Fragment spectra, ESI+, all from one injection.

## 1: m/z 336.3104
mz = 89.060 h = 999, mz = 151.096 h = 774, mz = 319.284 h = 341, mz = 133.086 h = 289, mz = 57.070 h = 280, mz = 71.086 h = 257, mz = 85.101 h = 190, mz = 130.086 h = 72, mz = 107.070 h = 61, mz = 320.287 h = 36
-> Tentatively Triethylene Glycol Monododecyl Ether, CCCCCCCCCCCCOCCOCCOCCO or a related isomer (C18H38O4, [M+NH4]+). Likely class: Organooxygen compounds. Estimated probability 0.52. Retention 440 s.
Fragment ions: 57.070 = C4H9+; 71.086 = C5H11+; 85.101 = C6H13+; 107.070 = C4H11O3+; 151.096 = C6H15O4+ loss of C12H27N; 319.284 = C18H39O4+ loss of NH3
Candidates for C18H38O4 [M+NH4]+, with the chance of each: Triethylene Glycol Monododecyl Ether, CCCCCCCCCCCCOCCOCCOCCO: 0.52; 2-[2-[2-(10-methylundecoxy)ethoxy]ethoxy]ethanol, CC(C)CCCCCCCCCOCCOCCOCCO: 0.06; 2-[2-[2-(3-methylundecoxy)ethoxy]ethoxy]ethanol, CCCCCCCCC(C)CCOCCOCCOCCO: 0.05; 2-[2-[2-(9-methylundecoxy)ethoxy]ethoxy]ethanol, CCC(C)CCCCCCCCOCCOCCOCCO: 0.04; 2-[2-[2-(5-methylundecoxy)ethoxy]ethoxy]ethanol, CCCCCCC(C)CCCCOCCOCCOCCO: 0.03; other: 0.30

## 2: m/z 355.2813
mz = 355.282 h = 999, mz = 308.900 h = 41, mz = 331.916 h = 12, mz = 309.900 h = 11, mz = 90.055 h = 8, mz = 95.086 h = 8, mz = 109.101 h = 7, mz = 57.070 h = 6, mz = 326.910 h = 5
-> Best ion formula, uncertain: C19H40NaO4+. A better scan would help confirm this. Retention 440 s.

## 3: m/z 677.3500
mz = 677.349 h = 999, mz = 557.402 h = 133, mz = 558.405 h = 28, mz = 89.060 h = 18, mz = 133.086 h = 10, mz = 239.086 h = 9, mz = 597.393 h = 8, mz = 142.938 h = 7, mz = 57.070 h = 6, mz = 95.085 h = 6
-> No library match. Formula: undetermined. Small ions: 133.086 C6H13O3+, 89.060 C4H9O2+. Retention 441 s.

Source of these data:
Source given for the study: built environment
Acquired on: Q Exactive
Preparation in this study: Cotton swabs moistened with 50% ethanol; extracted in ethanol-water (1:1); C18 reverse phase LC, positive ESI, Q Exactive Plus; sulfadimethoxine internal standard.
Material: wood surface swab
Setting: research building
Method: C18 positive ESI Q Exactive Plus
Surface location: stair_handrail
Extract: 50% ethanol
Data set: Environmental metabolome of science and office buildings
Keywords: built environment
